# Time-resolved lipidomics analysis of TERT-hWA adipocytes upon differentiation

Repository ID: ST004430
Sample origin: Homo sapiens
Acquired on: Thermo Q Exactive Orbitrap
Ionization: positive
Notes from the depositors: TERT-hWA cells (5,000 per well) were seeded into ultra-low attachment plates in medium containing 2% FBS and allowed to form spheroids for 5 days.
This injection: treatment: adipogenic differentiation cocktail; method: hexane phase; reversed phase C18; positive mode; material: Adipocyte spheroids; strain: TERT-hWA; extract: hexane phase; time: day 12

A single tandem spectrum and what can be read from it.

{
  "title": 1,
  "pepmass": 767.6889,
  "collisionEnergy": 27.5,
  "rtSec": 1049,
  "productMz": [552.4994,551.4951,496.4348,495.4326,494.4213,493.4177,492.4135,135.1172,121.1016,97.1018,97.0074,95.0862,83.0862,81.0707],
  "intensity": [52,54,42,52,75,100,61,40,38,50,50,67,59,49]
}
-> Small ions: 135.1172 C10H15+, 121.1016 C9H13+, 97.1018 C7H13+, 95.0862 C7H11+, 83.0862 C6H11+, 81.0707 C6H9+.
